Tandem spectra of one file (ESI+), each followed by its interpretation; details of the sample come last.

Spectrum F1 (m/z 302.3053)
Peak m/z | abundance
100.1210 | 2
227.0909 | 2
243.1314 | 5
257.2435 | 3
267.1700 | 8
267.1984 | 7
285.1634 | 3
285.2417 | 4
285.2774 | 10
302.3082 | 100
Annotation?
The ion is C18H40NO2+. Elutes at 185 s.

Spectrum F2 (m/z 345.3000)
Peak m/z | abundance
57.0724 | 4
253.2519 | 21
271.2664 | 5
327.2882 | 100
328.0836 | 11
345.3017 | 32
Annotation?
Tentatively the lipid MG 17:0 (C20H40O4, [M+H]+). Elutes at 185 s.
Peak formulas, by exact mass: 253.2519: C17H33O+ (loss of C3H8O3); 327.2882: C20H39O3+ (loss of H2O); 345.3017: precursor

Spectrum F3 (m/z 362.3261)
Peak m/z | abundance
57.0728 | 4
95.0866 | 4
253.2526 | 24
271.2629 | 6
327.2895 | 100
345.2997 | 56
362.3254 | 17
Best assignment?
Probably MG 17:0, C20H40O4, as [M+NH4]+. Elutes at 186 s.
Peak formulas, by exact mass: 95.0866: C7H11+; 253.2526: C17H33O+; 271.2629: C17H35O2+ (loss of C3H9NO2); 327.2895: C20H39O3+ (loss of H2O + NH3); 345.2997: C20H41O4+ (loss of NH3); 362.3254: precursor

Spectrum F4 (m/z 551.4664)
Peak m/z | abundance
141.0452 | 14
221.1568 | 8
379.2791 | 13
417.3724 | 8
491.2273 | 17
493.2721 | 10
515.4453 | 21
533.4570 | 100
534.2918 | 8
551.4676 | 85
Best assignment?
Neutral losses: H2O to 533.4570, 2 H2O to 515.4453. Elutes at 186 s.

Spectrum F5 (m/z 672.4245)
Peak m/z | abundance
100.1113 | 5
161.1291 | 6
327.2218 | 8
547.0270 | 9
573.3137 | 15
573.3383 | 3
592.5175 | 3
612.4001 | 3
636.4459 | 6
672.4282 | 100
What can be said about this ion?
Neutral losses: HCl to 636.4459. Low-mass fragments fit 100.1113 C6H14N+. Elutes at 187 s.

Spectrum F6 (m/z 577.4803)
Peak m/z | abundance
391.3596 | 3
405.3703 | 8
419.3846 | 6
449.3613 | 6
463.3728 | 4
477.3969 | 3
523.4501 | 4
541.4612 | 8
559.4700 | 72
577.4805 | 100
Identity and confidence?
Ion formula probably C36H65O5+. Elutes at 189 s.
Peak formulas, by exact mass: 391.3596: C26H47O2+; 405.3703: C27H49O2+; 449.3613: C28H49O4+; 477.3969: C30H53O4+; 523.4501: C36H59O2+ (loss of 3 H2O); 541.4612: C36H61O3+ (loss of 2 H2O); 559.4700: C36H63O4+ (loss of H2O); 577.4805: precursor

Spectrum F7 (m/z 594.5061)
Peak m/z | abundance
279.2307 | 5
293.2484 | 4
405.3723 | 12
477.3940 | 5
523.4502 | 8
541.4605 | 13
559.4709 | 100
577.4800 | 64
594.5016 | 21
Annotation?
Likely formula C36H64O5 ([M+NH4]+, ion C36H68NO5+). Elutes at 189 s.
Peak formulas, by exact mass: 279.2307: C18H31O2+; 293.2484: C19H33O2+; 405.3723: C27H49O2+; 477.3940: C30H53O4+; 523.4502: C36H59O2+ (loss of H9NO3); 541.4605: C36H61O3+ (loss of 2 H2O + NH3); 559.4709: C36H63O4+ (loss of H2O + NH3); 577.4800: C36H65O5+ (loss of NH3)

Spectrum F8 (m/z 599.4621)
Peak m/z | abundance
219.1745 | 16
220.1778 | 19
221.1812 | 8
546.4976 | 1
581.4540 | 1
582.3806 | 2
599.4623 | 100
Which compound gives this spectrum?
Ion formula probably C36H64NaO5+. Another ion of the same compound would help confirm this. Elutes at 189 s.

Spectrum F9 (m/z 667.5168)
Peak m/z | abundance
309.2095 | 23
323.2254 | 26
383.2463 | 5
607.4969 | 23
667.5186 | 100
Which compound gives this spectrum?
Neutral losses: C2H4O2 to 607.4969. Tentative formulas, best first: C38H72N2O5P+ 0.26. Elutes at 189 s.

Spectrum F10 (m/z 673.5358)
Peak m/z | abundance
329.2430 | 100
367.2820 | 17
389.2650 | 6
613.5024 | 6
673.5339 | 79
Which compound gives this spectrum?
Tentative formulas, best first: C37H73N2O8+ 0.17. Elutes at 190 s.

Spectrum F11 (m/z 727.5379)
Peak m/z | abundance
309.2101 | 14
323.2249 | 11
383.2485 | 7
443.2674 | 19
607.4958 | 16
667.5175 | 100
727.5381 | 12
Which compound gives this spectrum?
Neutral losses: C2H4O2 to 667.5175. Tentative formulas, best first: C40H76N2O7P+ 0.22. Elutes at 190 s.

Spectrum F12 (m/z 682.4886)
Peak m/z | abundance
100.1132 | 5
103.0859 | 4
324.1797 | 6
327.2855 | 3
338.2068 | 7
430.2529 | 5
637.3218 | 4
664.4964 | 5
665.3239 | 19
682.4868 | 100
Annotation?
Low-mass fragments fit 103.0859 C4H11N2O+, 100.1132 C6H14N+. Elutes at 192 s.

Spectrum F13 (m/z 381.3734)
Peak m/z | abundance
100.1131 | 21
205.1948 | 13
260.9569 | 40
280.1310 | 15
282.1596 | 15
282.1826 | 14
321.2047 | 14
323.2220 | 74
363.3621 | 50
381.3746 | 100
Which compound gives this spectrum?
Neutral losses: H2O to 363.3621. Low-mass fragments fit 100.1131 C6H14N+. Elutes at 194 s.

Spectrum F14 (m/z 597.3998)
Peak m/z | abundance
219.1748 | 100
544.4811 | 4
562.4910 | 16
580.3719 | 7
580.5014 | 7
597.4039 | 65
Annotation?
Tentative formulas, best first: C34H53N4O5+ 0.22. Elutes at 197 s.

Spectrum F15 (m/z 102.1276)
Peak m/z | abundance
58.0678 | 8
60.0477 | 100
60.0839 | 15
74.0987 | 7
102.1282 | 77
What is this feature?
Ion formula probably C6H16N+. Elutes at 198 s.

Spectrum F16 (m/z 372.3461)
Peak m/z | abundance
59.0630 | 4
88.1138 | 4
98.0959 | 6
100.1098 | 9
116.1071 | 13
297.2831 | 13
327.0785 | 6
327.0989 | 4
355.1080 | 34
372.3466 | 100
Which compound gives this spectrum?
Ion formula probably C22H46NO3+. The call may need more than this one scan. Elutes at 198 s.

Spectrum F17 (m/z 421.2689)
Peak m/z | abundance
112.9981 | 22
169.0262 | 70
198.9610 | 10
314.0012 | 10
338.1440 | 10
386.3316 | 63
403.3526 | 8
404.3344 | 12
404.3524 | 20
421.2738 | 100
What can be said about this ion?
No annotation. Elutes at 198 s.

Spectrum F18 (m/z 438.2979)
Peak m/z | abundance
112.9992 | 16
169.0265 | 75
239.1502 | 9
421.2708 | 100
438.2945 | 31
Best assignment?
Neutral losses: NH3 to 421.2708. Tentative formulas, best first: C21H45NO6P+ 0.61. Assuming C21H45NO6P+: assigned ions: 421.2708 C21H42O6P+, 169.0265 C4H10O5P+, 112.9992 CH6O4P+. Elutes at 198 s.

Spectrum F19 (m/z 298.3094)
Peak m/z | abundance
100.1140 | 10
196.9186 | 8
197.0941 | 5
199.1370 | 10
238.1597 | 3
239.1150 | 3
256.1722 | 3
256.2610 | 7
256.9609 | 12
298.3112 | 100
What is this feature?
Ion formula probably C19H40NO+. Elutes at 201 s.

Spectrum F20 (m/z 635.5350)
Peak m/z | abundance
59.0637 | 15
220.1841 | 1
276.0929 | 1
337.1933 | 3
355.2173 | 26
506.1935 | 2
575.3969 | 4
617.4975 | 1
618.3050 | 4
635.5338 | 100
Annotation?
Ion formula probably C38H71N2O5+. Another ion of the same compound would help confirm this. Elutes at 203 s.

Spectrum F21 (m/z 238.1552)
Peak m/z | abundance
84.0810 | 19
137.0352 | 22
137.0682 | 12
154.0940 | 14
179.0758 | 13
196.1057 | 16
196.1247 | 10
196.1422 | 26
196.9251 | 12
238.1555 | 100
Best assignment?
Ion formula probably C12H20N3O2+. A better scan would help confirm this. Elutes at 203 s.

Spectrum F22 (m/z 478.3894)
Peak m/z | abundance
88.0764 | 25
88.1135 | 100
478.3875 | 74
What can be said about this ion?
Ion formula probably C29H52NO4+. A better scan would help confirm this. Elutes at 204 s.

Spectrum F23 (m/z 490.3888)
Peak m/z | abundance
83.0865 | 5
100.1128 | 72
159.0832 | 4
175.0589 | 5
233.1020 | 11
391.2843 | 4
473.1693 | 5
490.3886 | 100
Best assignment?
Ion formula probably C30H52NO4+. Elutes at 204 s.
Peak formulas, by exact mass: 83.0865: C6H11+; 100.1128: C6H14N+; 391.2843: C24H39O4+ (loss of C6H13N); 490.3886: precursor

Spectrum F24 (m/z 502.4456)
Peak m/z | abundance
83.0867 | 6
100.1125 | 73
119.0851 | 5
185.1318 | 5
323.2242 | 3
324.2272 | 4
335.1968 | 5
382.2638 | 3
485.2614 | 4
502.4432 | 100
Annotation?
Tentative formulas, best first: C29H60NO5+ 0.77. Assuming C29H60NO5+: fragment formulas: 185.1318 C14H17+, 119.0851 C9H11+, 83.0867 C6H11+. Elutes at 204 s.

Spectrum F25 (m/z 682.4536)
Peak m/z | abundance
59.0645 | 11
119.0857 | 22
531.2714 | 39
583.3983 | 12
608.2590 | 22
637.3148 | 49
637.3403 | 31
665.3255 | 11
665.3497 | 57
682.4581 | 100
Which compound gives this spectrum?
Low-mass fragments fit 119.0857 C9H11+. Elutes at 205 s.

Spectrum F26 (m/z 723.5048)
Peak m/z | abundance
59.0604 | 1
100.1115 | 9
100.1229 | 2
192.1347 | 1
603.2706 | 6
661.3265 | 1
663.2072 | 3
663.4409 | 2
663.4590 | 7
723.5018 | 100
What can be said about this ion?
Low-mass fragments fit 100.1115 C6H14N+, 59.0604 C2H7N2+. Elutes at 205 s.

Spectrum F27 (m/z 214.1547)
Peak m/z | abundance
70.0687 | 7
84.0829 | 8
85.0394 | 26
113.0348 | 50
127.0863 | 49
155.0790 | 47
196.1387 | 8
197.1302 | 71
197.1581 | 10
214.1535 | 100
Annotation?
Likely formula C10H19N3O2 ([M+H]+, ion C10H20N3O2+). A better scan would help confirm this. Elutes at 206 s.
Peak formulas, by exact mass: 85.0394: C3H5N2O+; 113.0348: C4H5N2O2+; 127.0863: C6H11N2O+ (loss of C4H9NO); 197.1302: C10H17N2O2+ (loss of NH3); 214.1535: precursor

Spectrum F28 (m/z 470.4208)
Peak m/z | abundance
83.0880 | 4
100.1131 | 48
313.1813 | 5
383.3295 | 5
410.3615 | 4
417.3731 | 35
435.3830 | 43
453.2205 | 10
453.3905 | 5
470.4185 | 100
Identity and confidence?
The ion is C28H56NO4+. A better scan would help confirm this. Elutes at 206 s.
Peak formulas, by exact mass: 410.3615: C25H48NO3+ (loss of C3H8O); 417.3731: C28H49O2+ (loss of 2 H2O + NH3); 435.3830: C28H51O3+ (loss of H2O + NH3); 470.4185: precursor

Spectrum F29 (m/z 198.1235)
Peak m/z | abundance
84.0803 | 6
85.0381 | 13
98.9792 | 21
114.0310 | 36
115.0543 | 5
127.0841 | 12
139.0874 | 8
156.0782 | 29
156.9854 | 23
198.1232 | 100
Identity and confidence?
Ion formula probably C9H16N3O2+. The call may need more than this one scan. Elutes at 208 s.

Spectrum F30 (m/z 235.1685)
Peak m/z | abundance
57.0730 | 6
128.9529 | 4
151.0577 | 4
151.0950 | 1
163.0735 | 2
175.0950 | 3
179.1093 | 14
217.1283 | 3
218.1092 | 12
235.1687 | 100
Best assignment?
The ion is C15H23O2+. A better scan would help confirm this. Elutes at 209 s.

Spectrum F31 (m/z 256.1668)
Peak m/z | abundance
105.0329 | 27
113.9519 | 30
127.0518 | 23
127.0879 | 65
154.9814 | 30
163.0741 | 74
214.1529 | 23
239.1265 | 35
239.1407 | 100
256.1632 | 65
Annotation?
Neutral losses: NH3 to 239.1407. Tentative formulas, best first: C12H22N3O3+ 0.69. The first would be C12H21N3O3 as [M+H]+. Assuming C12H22N3O3+: assigned ions: 239.1407 C12H19N2O3+, 127.0879 C6H11N2O+, 105.0329 C7H5O+. Elutes at 209 s.

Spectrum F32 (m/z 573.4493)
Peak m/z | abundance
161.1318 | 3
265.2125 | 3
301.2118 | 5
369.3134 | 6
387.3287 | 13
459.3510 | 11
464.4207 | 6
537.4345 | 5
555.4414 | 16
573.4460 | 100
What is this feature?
Likely formula C34H62O5 ([M+Na]+, ion C34H62NaO5+). Another ion of the same compound would help confirm this. Elutes at 209 s.
Peak formulas, by exact mass: 161.1318: C12H17+; 265.2125: C15H30NaO2+; 301.2118: C18H30NaO2+; 369.3134: C24H42NaO+; 387.3287: C26H43O2+; 555.4414: C34H60NaO4+ (loss of H2O); 573.4460: precursor

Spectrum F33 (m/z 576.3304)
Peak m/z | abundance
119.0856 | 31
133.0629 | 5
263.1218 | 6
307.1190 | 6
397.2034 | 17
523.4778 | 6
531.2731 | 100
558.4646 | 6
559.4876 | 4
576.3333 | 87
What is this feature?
Neutral losses: C2H7N to 531.2731. Low-mass fragments fit 119.0856 C9H11+. Elutes at 210 s.

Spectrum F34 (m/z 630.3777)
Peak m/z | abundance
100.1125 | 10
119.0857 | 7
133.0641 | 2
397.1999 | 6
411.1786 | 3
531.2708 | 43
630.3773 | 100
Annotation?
Low-mass fragments fit 119.0857 C9H11+, 100.1125 C6H14N+. Tentative formulas, best first: C32H57NO9P+ 0.27. Elutes at 210 s.

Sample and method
Organism: Homo sapiens
Clinical group: healthy control
Treatment: peak exercise
Material: plasma
Method: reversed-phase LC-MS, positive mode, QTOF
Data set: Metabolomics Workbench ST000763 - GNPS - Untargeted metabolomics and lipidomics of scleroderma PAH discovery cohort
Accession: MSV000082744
